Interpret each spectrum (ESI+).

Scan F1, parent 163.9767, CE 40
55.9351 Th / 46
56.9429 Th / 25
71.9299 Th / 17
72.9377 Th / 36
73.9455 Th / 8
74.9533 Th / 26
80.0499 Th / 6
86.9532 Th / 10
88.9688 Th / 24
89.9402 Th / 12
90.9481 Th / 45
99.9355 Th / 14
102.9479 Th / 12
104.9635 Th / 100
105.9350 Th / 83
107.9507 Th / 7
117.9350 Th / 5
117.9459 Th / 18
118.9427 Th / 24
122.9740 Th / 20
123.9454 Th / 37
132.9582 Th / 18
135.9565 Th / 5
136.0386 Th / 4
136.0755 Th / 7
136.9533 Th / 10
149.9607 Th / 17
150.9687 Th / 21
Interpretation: Reads as inorganic or metal-containing ion. Elutes at 301 s.

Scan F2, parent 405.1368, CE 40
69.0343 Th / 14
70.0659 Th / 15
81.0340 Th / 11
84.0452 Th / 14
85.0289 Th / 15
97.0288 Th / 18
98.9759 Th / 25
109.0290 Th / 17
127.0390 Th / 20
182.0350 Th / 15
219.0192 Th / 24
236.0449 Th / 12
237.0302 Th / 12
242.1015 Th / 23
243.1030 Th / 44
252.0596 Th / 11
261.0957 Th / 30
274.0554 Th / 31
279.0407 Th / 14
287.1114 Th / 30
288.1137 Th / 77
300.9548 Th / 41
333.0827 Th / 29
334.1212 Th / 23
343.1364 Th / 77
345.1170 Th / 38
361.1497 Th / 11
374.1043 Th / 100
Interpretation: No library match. No formula scored well. Mass differences fit C2H4O2 to 345.1170. Fragments with one fitting formula: 109.0290 C6H5O2+, 97.0288 C5H5O2+, 85.0289 C4H5O2+, 84.0452 C4H6NO+, 81.0340 C5H5O+, 70.0659 C4H8N+, 69.0343 C4H5O+. The spectrum may be mixed. Elutes at 302 s.

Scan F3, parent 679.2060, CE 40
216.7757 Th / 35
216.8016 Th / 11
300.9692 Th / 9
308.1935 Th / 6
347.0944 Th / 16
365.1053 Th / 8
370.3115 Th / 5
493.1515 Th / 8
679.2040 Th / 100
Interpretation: Composition C26H40NaO19+; not identified further. This scan alone may not settle the call. Elutes at 302 s.

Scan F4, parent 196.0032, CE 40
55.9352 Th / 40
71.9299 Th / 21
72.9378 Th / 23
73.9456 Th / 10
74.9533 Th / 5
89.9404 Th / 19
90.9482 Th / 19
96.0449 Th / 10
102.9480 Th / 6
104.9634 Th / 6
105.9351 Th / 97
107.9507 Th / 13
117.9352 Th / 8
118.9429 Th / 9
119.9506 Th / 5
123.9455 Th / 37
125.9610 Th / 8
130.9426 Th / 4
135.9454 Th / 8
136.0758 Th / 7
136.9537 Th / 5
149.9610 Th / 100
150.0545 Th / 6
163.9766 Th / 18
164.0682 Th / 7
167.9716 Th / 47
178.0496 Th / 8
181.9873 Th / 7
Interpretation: Reads as inorganic or metal-containing ion. Elutes at 303 s.

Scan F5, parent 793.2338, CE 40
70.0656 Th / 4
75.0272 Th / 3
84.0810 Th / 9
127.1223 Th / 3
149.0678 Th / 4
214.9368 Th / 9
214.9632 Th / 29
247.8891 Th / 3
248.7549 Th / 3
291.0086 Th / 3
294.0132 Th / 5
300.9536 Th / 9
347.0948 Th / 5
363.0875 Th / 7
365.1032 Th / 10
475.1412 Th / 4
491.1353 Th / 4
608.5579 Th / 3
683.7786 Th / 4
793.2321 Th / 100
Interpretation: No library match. No formula scored well. Fragments with one fitting formula: 84.0810 C5H10N+, 70.0656 C4H8N+. Elutes at 303 s.

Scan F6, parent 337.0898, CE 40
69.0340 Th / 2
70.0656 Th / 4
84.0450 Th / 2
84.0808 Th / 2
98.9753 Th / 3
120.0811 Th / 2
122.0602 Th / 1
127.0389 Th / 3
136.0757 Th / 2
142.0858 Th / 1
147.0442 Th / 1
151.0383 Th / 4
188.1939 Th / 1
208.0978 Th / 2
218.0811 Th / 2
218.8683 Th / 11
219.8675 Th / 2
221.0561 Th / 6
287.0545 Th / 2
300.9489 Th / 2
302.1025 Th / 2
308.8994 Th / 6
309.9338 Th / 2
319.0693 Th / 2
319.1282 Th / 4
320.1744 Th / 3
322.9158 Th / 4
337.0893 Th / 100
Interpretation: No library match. No formula scored well. Fragments with one fitting formula: 120.0811 C8H10N+, 84.0808 C5H10N+, 84.0450 C4H6NO+, 70.0656 C4H8N+, 69.0340 C4H5O+. Elutes at 303 s.

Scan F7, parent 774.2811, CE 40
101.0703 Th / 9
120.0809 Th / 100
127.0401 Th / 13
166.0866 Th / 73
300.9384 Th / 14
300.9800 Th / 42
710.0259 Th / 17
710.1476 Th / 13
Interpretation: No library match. No formula scored well. Fragments with one fitting formula: 127.0401 C6H7O3+, 120.0809 C8H10N+. Elutes at 303 s.

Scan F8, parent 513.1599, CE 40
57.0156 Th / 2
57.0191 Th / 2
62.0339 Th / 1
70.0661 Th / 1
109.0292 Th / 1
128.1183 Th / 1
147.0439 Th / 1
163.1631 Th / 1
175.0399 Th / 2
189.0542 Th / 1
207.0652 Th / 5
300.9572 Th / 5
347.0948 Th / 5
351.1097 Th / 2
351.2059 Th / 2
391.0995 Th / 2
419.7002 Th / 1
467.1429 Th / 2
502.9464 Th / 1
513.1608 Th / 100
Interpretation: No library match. No formula scored well. Mass differences fit C6H10O5 to 351.1097, C12H20O10 to 189.0542. Fragments with one fitting formula: 128.1183 C6H14N3+, 109.0292 C6H5O2+, 70.0661 C4H8N+. Elutes at 304 s.

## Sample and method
Species: Triticum aestivum
Instrument: Thermo Q Exactive HF-X Orbitrap
Strain: Zhengmai 7698
Material: grain
Extract: 80% methanol
Method: positive polarity, C18
Sample: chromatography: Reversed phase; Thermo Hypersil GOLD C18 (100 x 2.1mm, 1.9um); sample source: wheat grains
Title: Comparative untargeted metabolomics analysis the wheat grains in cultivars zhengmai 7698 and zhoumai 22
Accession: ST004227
